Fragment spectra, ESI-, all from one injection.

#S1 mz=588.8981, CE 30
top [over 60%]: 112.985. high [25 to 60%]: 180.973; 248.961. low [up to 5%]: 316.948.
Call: Reads as inorganic or metal-containing ion. Elutes at 8.8 min.

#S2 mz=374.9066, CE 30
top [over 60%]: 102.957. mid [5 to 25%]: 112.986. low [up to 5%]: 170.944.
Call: Likely salt cluster ion: C5H5O10ClNa5-. Elutes at 8.9 min.

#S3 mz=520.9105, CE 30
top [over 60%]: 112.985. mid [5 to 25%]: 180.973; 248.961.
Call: Reads as inorganic or metal-containing ion. Elutes at 8.8 min.

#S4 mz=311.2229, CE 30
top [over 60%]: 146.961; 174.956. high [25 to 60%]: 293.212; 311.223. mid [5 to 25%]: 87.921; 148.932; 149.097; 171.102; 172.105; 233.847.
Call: Tentative composition C18H31O4-. Some main peaks are unassigned, so the spectrum may be mixed. Elutes at 8.8 min.

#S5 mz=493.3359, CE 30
top [over 60%]: 493.336 [C29H49O4S- (precursor)]. mid [5 to 25%]: 96.960 [HO4S-]. low [up to 5%]: 99.984; 255.097.
Call: Likely beta-Sitosteryl sulfate, CCC(CCC(C)C1CCC2C3CC=C4CC(OS(=O)(=O)O)CCC4(C)C3CCC12C)C(C)C or a close isomer (C29H50O4S, [M-H]-). Elutes at 8.8 min.
Candidates for C29H50O4S [M-H]-, with the chance of each: beta-Sitosteryl sulfate, CCC(CCC(C)C1CCC2C3CC=C4CC(OS(=O)(=O)O)CCC4(C)C3CCC12C)C(C)C 42%; CCC(CCC(C)C1CCC2C3=CCC4CC(OS(=O)(=O)O)CCC4(C)C3CCC21C)C(C)C 14%; CC(C)CCCC(C)C1CCC2(C)C3CC=C4CC(OS(=O)(=O)O)CCC4(C)C3(C)CCC12C 8%; CCC(CCC(C)C1CCC2C3C=CC4CC(OS(=O)(=O)O)CCC4(C)C3CCC12C)C(C)C 5%; other 31%

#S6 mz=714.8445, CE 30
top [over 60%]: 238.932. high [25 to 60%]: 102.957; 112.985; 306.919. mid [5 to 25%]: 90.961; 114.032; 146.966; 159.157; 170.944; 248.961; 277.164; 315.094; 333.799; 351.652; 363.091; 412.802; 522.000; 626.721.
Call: Likely salt cluster ion: C10H10O20ClNa10-. Elutes at 8.8 min.

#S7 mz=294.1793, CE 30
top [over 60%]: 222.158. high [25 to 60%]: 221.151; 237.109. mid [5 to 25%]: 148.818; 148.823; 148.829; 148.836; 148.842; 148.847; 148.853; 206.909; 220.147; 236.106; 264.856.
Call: Composition C17H25O4-; not identified further. What was isolated is the M+1 isotope of that ion. Elutes at 8.8 min.

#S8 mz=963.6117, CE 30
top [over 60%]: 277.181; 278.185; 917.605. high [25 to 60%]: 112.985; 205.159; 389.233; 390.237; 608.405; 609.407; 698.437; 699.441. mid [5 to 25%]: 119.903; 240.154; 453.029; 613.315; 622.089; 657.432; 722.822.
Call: Neutral losses: CH2O2 to 917.605. Elutes at 8.8 min.

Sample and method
Species: Helicoverpa armigera
Instrument: Thermo Fusion Tribrid Orbitrap
Material: whole larvae
Treatment: artificial diet (control)
Time: mid response (12-24 h)
Method: negative mode
Medium: artificial diet
Sample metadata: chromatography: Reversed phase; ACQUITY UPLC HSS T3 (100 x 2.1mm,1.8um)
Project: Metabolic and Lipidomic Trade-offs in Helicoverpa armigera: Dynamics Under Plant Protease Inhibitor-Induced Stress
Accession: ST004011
